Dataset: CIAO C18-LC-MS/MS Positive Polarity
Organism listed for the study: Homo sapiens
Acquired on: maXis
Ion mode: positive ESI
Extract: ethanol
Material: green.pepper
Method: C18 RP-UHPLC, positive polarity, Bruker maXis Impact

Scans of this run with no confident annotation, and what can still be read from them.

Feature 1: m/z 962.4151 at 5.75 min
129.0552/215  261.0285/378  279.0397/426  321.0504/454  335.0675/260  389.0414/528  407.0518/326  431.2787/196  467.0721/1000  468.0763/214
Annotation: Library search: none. Formula: undetermined. Fragments with one fitting formula: 129.0552 C6H9O3+.

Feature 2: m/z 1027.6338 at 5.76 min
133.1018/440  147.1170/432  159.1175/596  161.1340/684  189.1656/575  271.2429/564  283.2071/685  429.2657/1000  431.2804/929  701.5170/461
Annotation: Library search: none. Formula: undetermined. Fragments with one fitting formula: 159.1175 C12H15+, 147.1170 C11H15+, 133.1018 C10H13+.

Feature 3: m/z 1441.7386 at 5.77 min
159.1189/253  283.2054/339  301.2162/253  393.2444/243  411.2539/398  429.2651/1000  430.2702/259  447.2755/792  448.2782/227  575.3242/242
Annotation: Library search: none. Formula: undetermined.

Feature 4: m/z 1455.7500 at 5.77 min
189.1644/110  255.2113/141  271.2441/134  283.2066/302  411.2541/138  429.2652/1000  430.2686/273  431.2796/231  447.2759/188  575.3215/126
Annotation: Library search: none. Formula: undetermined.

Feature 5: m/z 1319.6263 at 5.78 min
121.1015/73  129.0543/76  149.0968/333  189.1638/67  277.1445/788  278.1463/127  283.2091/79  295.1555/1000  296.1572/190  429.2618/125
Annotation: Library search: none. Formula: undetermined. Fragments with one fitting formula: 149.0968 C10H13O+, 121.1015 C9H13+.

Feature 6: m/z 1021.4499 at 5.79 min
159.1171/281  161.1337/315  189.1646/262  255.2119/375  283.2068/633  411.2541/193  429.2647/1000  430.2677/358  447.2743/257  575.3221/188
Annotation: Ion formula probably C47H73O24+.
Annotated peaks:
- m/z 575.3221 C32H47O9+
- m/z 447.2743 C26H39O6+
- m/z 429.2647 C26H37O5+
- m/z 411.2541 C26H35O4+
- m/z 283.2068 C20H27O+
- m/z 255.2119 C19H27+
- m/z 189.1646 C14H21+
- m/z 161.1337 C12H17+
- m/z 159.1171 C12H15+

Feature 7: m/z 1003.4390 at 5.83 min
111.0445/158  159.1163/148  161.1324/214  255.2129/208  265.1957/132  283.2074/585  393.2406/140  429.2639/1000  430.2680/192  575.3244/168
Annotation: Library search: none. Formula: undetermined. Fragments with one fitting formula: 161.1324 C12H17+, 111.0445 C6H7O2+.

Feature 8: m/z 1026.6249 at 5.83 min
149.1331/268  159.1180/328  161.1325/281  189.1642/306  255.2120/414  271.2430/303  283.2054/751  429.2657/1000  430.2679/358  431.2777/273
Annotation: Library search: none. Formula: undetermined. Fragments with one fitting formula: 161.1325 C12H17+, 149.1331 C11H17+.
